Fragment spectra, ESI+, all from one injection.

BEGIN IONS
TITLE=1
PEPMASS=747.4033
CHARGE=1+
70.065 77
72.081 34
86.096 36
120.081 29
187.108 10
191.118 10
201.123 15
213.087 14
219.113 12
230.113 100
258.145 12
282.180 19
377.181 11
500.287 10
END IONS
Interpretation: By mass alone: 120.081 C8H10N+, 86.096 C5H12N+, 72.081 C4H10N+, 70.065 C4H8N+. No confident formula. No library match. Retention time: 140 s.

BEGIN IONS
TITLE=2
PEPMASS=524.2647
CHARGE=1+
70.065 100 C4H8N+
72.081 19 C4H10N+
84.081 24 C5H10N+
86.096 99 C5H12N+
110.071 19
120.081 37 C8H10N+
127.032 29
148.004 83
159.091 24
229.155 26 C14H22NaO+
381.241 25
399.250 23 C23H36NaO4+ (C2H7NO3S lost)
488.244 20
506.256 31 C25H41NNaO6S+ (H2O lost)
END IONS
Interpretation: Likely CC(CC(=O)NCCS(=O)(=O)O)C1CCC2C3C(O)CC4CC(O)CCC4(C)C3CC(O)C12C or a close isomer (C25H43NO7S, [M+Na]+). Class: Steroids and steroid derivatives. Another ion of the same compound would help confirm this. Retention time: 156 s.

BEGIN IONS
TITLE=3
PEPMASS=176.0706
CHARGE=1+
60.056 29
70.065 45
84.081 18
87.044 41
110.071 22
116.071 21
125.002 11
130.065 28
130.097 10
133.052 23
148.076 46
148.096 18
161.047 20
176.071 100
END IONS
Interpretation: The ion is C10H10NO2+. Retention time: 136 s.

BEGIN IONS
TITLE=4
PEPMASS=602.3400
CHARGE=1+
70.065 42 C4H8N+
86.096 100 C5H12N+
120.081 13 C8H10N+
187.108 11 C8H15N2O3+
187.144 16 C9H19N2O2+
197.128 10 C10H17N2O2+
201.123 12 C9H17N2O3+
215.139 23 C10H19N2O3+
229.119 12 C10H17N2O4+
229.154 13 C11H21N2O3+
240.171 10 C12H22N3O2+
243.134 23 C11H19N2O4+
268.165 12 C13H22N3O3+
326.207 10 C16H28N3O4+
END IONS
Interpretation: Ion formula probably C27H48N5O10+. Retention time: 156 s.

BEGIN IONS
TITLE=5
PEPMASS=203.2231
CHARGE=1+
58.066 5 C3H8N+ (C7H19N3 lost)
72.081 4
84.081 11 C5H10N+ (C5H17N3 lost)
86.096 5 C5H12N+ (C5H15N3 lost)
112.112 79
113.115 2
120.081 3
126.055 2
129.102 2
129.139 100 C7H17N2+ (C3H10N2 lost)
130.142 3
138.055 2
203.223 14 precursor
END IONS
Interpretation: C10H27N4+; most likely C10H26N4 as [M+H]+. No structure assigned. Class: Organonitrogen compounds. Retention time: 142 s.
Ranked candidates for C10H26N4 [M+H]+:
Spermine, NCCCNCCCCNCCCN, p=0.30
something else, p=0.70

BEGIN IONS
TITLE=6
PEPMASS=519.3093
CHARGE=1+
70.065 7 C4H8N+
126.022 18 C2H8NO3S+
213.127 15 C15H17O+
213.163 9 C16H21+
279.210 9
281.226 43 C21H29+
305.225 15
323.236 79
324.240 8
448.251 100 C25H38NO4S+ (H9NO3 lost)
449.254 13
466.262 29 C25H40NO5S+ (2 H2O + NH3 lost)
484.272 24 C25H42NO6S+ (H2O + NH3 lost)
502.283 7 C25H44NO7S+ (NH3 lost)
END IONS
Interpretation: Likely CC(CC(=O)NCCS(=O)(=O)O)C1CCC2C3C(O)CC4CC(O)CCC4(C)C3CC(O)C12C or a close isomer (C25H43NO7S, [M+NH4]+). Class: Steroids and steroid derivatives. Retention time: 155 s.
Ranked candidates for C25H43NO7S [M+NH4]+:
CC(CC(=O)NCCS(=O)(=O)O)C1CCC2C3C(O)CC4CC(O)CCC4(C)C3CC(O)C12C, p=0.13
something else, p=0.87

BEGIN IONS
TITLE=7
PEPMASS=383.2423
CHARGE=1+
60.081 20
79.054 10 C6H7+
81.070 13 C6H9+
85.028 100 C4H5O2+
91.054 14 C7H7+
93.070 12 C7H9+
95.085 13 C7H11+
105.070 13 C8H9+
107.085 10 C8H11+
119.086 19 C9H11+
129.055 14 C6H9O3+
157.050 10 C7H9O4+
161.132 22 C12H17+
364.249 17
END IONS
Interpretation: Ion formula probably C21H35O6+. Retention time: 167 s.

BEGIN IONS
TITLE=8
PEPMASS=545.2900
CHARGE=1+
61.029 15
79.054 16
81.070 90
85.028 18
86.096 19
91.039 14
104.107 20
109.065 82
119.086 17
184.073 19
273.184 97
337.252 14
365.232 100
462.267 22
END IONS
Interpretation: By mass alone: 119.086 C9H11+, 109.065 C7H9O+, 104.107 C5H14NO+, 91.039 C3H7O3+, 86.096 C5H12N+, 85.028 C4H5O2+, 81.070 C6H9+, 79.054 C6H7+, 61.029 C2H5O2+. No confident formula. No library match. Retention time: 166 s.

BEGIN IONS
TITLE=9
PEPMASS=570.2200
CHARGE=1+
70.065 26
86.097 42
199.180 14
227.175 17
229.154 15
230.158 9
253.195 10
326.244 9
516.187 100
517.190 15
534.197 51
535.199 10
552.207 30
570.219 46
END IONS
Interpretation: By mass alone: 86.097 C5H12N+, 70.065 C4H8N+. No confident formula. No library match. Retention time: 169 s.

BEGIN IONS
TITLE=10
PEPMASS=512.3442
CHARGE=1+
70.065 100 C4H8N+
72.081 17 C4H10N+
86.096 54 C5H12N+
110.071 24 C5H8N3+
156.077 33 C6H10N3O2+
159.092 22 C10H11N2+
173.092 35 C7H13N2O3+
185.165 11 C10H21N2O+
187.108 41 C8H15N2O3+
199.180 10 C11H23N2O+
213.160 12 C11H21N2O2+
227.175 12 C12H23N2O2+
229.155 16 C11H21N2O3+
263.139 18 C14H19N2O3+
END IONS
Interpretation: C25H46N5O6+; most likely C25H45N5O6 as [M+H]+. No structure assigned. Class: Polypeptides. Retention time: 136 s.

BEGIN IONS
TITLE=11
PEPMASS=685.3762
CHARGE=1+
70.065 51 C4H8N+
72.081 7 C4H10N+
86.096 54 C5H12N+
185.092 7 C8H13N2O3+
197.128 8 C10H17N2O2+
213.087 5 C9H13N2O4+
215.139 100 C10H19N2O3+
216.142 5
225.123 6 C11H17N2O3+
229.118 8 C10H17N2O4+
243.134 12 C11H19N2O4+
330.165 11 C14H24N3O6+
338.207 5 C17H28N3O4+
471.244 6 C21H35N4O8+
END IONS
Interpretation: Tentatively CCC(C)C(NC(=O)C(N)CCC(=O)O)C(=O)NC(CC(=O)O)C(=O)NC(CC(C)C)C(=O)N1CCCC1C(=O)NC(C(=O)O)C(C)C or a related isomer (C31H52N6O11, [M+H]+). Retention time: 144 s.

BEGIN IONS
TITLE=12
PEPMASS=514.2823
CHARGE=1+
126.022 66 C2H8NO3S+
197.132 10 C15H17+
199.148 13 C15H19+
208.064 27 C7H14NO4S+
209.132 13 C16H17+
227.143 25 C16H19O+
235.148 18 C18H19+
253.158 19 C18H21O+
317.226 33 C24H29+ (C2H15NO7S lost)
335.236 100 C24H31O+ (C2H13NO6S lost)
353.247 28 C24H33O2+ (C2H11NO5S lost)
460.251 42 C26H38NO4S+ (3 H2O lost)
478.262 45 C26H40NO5S+ (2 H2O lost)
496.272 13 C26H42NO6S+ (H2O lost)
END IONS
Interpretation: Tentatively 7-oxo-taurodeoxycholate, CC(CCC(=O)NCCS(=O)(=O)O)C1CCC2C3C(=O)CC4CC(O)CCC4(C)C3CC(O)C12C (C26H43NO7S, [M+H]+). Class: Steroids and steroid derivatives. Retention time: 157 s.
Ranked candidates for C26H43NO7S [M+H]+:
7-oxo-taurodeoxycholate, CC(CCC(=O)NCCS(=O)(=O)O)C1CCC2C3C(=O)CC4CC(O)CCC4(C)C3CC(O)C12C, p=0.54
something else, p=0.46

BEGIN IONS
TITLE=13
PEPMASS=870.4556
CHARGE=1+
70.065 100 C4H8N+
86.096 36 C5H12N+
147.076 18 C5H11N2O3+
185.092 9 C8H13N2O3+
201.123 7 C9H17N2O3+
213.087 25 C9H13N2O4+
229.155 9 C11H21N2O3+
256.129 7 C11H18N3O4+
260.160 9 C11H22N3O4+
328.114 93
329.116 7
360.192 11
413.203 18
441.198 19
END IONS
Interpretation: Tentatively CCC(C)C(NC(=O)C1CCCN1C(=O)C(NC(=O)C(CC(=O)O)NC(=O)C(N)CO)C(C)O)C(=O)NC(CC(C)C)C(=O)N1CCCC1C(=O)NC(CCC(N)=O)C(=O)O or a related isomer (C38H63N9O14, [M+H]+). Retention time: 138 s.

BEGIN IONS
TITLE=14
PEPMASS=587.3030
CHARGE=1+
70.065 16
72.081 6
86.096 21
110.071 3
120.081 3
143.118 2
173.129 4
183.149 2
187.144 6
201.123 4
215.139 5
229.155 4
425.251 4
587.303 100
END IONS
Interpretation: Precursor loses C6H10O5 to 425.251. By mass alone: 143.118 C7H15N2O+, 120.081 C8H10N+, 110.071 C5H8N3+, 86.096 C5H12N+, 72.081 C4H10N+, 70.065 C4H8N+. Formula candidates: C25H43N6O10+ 0.13. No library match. Retention time: 155 s.

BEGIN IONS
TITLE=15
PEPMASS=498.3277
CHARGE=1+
70.065 69 C4H8N+
72.081 27 C4H10N+
86.096 24 C5H12N+
120.081 5 C8H10N+
126.022 7
143.118 15 C7H15N2O+
171.113 12 C8H15N2O2+
183.149 4
215.139 10 C10H19N2O3+
229.155 100 C11H21N2O3+
230.158 6
270.180 4 C13H24N3O3+
337.252 5
462.267 6
END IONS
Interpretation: Tentatively CCC(C)C(N)C(=O)NC(C(=O)N1CCCC1C(=O)NC(C(=O)NC(C)C(=O)O)C(C)C)C(C)C or a related isomer (C24H43N5O6, [M+H]+). Class: Polypeptides. Retention time: 152 s.

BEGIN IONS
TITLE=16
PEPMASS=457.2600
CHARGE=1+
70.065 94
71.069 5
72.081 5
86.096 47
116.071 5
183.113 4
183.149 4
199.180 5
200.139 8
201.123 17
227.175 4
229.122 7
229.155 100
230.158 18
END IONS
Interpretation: By mass alone: 116.071 C5H10NO2+, 86.096 C5H12N+, 72.081 C4H10N+, 70.065 C4H8N+. No confident formula. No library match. Retention time: 139 s.

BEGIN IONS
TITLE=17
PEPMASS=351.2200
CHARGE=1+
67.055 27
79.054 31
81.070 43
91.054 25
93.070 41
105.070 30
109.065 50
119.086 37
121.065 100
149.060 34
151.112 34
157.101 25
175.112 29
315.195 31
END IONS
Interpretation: Ion formula probably C16H32NO7+. The selected precursor is its M+1 isotope peak. Retention time: 171 s.

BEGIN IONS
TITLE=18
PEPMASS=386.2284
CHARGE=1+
70.065 47 C4H8N+
72.081 22 C4H10N+
86.096 100 C5H12N+
98.096 14 C6H12N+
110.071 15 C5H8N3+
112.112 56 C7H14N+
120.081 11 C8H10N+
128.071 14 C6H10NO2+
166.086 11 C9H12NO2+
209.128 16 C11H17N2O2+ (C7H15NO4 lost)
226.155 11 C11H20N3O2+ (C7H12O4 lost)
227.139 81 C11H19N2O3+ (C7H13NO3 lost)
241.155 53 C12H21N2O3+ (C6H11NO3 lost)
255.133 17 C12H19N2O4+ (C6H13NO2 lost)
END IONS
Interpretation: C18H32N3O6+; most likely C18H31N3O6 as [M+H]+. No structure assigned. Retention time: 141 s.

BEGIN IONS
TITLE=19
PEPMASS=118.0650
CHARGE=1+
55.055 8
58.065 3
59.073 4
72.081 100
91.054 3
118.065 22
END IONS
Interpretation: The ion is C8H8N+. Much of the strong signal is not assigned to this ion. Retention time: 134 s.

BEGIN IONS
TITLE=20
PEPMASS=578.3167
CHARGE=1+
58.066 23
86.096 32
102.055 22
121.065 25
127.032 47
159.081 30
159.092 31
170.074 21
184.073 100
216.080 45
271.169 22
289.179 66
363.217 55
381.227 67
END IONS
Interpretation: By mass alone: 121.065 C8H9O+, 102.055 C4H8NO2+, 86.096 C5H12N+, 58.066 C3H8N+. No confident formula. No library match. Retention time: 173 s.

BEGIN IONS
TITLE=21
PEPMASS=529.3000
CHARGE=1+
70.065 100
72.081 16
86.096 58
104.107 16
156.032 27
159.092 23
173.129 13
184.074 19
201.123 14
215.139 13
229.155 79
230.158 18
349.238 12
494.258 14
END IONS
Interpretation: Precursor loses C6H12O6 to 349.238. By mass alone: 159.092 C10H11N2+, 104.107 C5H14NO+, 86.096 C5H12N+, 72.081 C4H10N+, 70.065 C4H8N+. No confident formula. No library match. Retention time: 156 s.

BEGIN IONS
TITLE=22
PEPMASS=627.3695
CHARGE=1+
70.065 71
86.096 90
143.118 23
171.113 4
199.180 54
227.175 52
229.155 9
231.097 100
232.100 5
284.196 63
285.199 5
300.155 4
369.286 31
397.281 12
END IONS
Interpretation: By mass alone: 143.118 C7H15N2O+, 86.096 C5H12N+, 70.065 C4H8N+. Formula candidates: C29H51N6O9+ 0.16. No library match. Retention time: 151 s.

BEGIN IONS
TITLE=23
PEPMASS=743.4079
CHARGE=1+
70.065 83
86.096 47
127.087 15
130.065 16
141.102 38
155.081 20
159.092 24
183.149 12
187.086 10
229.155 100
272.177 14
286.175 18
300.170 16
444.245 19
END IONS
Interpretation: By mass alone: 159.092 C10H11N2+, 155.081 C7H11N2O2+, 141.102 C7H13N2O+, 130.065 C9H8N+, 127.087 C6H11N2O+, 86.096 C5H12N+, 70.065 C4H8N+. No confident formula. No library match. Retention time: 153 s.

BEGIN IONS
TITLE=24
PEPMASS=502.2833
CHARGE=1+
70.065 15 C4H8N+
86.096 22 C5H12N+
126.022 32 C2H8NO3S+
175.148 9 C13H19+
201.164 17 C15H21+
229.156 8
281.225 19
283.241 19 C21H31+
307.241 10 C23H31+ (C2H13NO7S lost)
323.236 24 C23H31O+ (C2H13NO6S lost)
325.252 27 C23H33O+ (C2H11NO6S lost)
448.251 24 C25H38NO4S+ (3 H2O lost)
450.267 100
468.278 8
END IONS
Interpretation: The ion is C25H44NO7S+. Class: Steroids and steroid derivatives. Retention time: 157 s.

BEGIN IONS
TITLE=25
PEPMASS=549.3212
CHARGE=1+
70.065 48 C4H8N+
86.096 54 C5H12N+
126.022 69 C2H8NO3S+
156.033 59 C3H10NO4S+
158.028 57 C6H8NO2S+
159.092 61 C10H11N2+
209.132 26
319.111 30
335.236 26
337.252 46
338.255 29 C16H36NO6+
339.260 26
478.262 100 C26H40NO5S+ (H9NO3 lost)
494.279 62 C23H44NO8S+ (C3H5N lost)
END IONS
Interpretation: C26H49N2O8S+; most likely C26H45NO8S as [M+NH4]+. No structure assigned. Class: Steroids and steroid derivatives. Retention time: 157 s.

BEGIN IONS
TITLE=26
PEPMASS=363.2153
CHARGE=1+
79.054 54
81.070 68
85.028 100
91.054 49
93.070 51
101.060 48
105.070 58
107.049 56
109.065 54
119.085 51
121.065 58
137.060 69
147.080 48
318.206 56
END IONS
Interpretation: By mass alone: 121.065 C8H9O+, 119.085 C9H11+, 109.065 C7H9O+, 107.049 C7H7O+, 105.070 C8H9+, 101.060 C5H9O2+, 93.070 C7H9+, 91.054 C7H7+, 85.028 C4H5O2+, 81.070 C6H9+, 79.054 C6H7+. No confident formula. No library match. Retention time: 167 s.

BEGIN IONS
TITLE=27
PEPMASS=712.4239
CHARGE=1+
70.065 100 C4H8N+
86.096 47 C5H12N+
102.055 8 C4H8NO2+
127.087 13 C6H11N2O+
155.081 77 C7H11N2O2+
215.139 8 C10H19N2O3+
243.134 10 C11H19N2O4+
256.128 14 C11H18N3O4+
284.123 96 C12H18N3O5+
300.155 9
369.213 12
397.208 33
486.256 79 C21H36N5O8+
487.257 9
END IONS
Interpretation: C33H58N7O10+; most likely C33H57N7O10 as [M+H]+. No structure assigned. Retention time: 142 s.

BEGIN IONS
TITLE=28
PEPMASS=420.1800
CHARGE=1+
70.065 64 C4H8N+
86.096 100 C5H12N+
88.039 25 C3H6NO2+
98.060 23 C5H8NO+
104.053 49 C4H10NS+
120.081 16 C8H10N+
132.102 41 C6H14NO2+
146.063 51 C6H12NOS+
146.096 16 C10H12N+
174.058 44 C7H12NO2S+
187.108 19 C8H15N2O3+
201.123 62 C9H17N2O3+
215.139 14 C10H19N2O3+
247.129 53 C10H19N2O5+ (C7H11NO2S lost)
END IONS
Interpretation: Ion formula probably C17H30N3O7S+. Class: Carboxylic acids and derivatives. Retention time: 136 s.

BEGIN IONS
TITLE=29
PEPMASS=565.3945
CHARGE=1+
70.065 17 C4H8N+
84.081 13 C5H10N+
116.071 4 C5H10NO2+
127.032 14
158.093 8 C6H12N3O2+
175.119 13 C6H15N4O2+
185.098 5
202.064 9 C15H8N+
215.138 6 C10H19N2O3+
229.156 5
484.302 5
546.294 6
547.299 7
565.396 100 precursor
END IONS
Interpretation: C30H53N4O6+; most likely C30H52N4O6 as [M+H]+. No structure assigned. Class: Steroids and steroid derivatives. Retention time: 171 s.

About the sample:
Source given for the study: environmental samples
Instrument: Q Exactive
Preparation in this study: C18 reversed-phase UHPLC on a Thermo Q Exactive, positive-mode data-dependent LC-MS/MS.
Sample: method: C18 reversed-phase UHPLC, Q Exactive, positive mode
Title: EMP 500 Metabolomics
Tags: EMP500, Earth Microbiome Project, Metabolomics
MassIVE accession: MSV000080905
